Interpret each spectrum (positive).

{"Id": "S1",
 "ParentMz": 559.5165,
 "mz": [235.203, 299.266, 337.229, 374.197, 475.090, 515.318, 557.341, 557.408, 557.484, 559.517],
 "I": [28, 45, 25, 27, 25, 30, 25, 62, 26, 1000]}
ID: Ion formula C34H68N2NaO2+; adduct and structure open. This ion alone may not settle the call. Retention time: 11.4 min.

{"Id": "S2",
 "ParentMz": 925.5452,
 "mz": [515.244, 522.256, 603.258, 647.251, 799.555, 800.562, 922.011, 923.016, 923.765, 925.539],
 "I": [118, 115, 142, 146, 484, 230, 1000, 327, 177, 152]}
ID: Ion formula probably C55H74N4NaO7+. Retention time: 11.5 min.

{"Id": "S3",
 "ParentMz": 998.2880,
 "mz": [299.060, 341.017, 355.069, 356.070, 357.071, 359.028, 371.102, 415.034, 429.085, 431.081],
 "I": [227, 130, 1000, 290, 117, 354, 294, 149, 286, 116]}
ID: Reads as siloxane background ion. Retention time: 11.5 min.

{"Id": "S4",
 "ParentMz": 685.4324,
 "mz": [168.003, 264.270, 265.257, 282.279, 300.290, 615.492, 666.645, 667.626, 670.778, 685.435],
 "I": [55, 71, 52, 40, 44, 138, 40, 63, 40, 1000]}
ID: Ion formula probably C42H63NaO4P+. A better scan would help confirm this. Retention time: 11.5 min.

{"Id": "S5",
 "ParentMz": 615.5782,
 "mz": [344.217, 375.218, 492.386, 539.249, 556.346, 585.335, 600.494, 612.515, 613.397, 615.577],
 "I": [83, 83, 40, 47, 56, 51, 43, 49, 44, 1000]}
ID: Ion formula C38H76N2NaO2+; adduct and structure open. This ion alone may not settle the call. Retention time: 11.6 min.

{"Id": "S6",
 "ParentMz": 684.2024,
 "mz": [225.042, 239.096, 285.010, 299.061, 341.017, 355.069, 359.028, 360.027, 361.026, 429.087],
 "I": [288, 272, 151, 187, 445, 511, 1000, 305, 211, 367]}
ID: Reads as siloxane background ion. Retention time: 11.8 min.

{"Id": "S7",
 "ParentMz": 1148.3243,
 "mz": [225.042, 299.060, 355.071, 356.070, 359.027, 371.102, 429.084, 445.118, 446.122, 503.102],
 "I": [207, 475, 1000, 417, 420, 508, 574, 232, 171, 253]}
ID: Reads as siloxane background ion. A better scan would help confirm this. Retention time: 11.8 min.

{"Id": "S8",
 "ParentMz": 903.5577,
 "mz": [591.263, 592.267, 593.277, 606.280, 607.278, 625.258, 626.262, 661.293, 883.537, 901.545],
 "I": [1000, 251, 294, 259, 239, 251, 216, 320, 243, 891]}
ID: Ion formula probably C55H75N4O7+. A better scan would help confirm this. Retention time: 12.0 min.

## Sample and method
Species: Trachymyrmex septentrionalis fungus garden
Acquired on: maXis
Sample: extract: dichloromethane/methanol; method: C18 reversed phase, ESI, maXis Q-TOF; material: fungus garden
Dataset: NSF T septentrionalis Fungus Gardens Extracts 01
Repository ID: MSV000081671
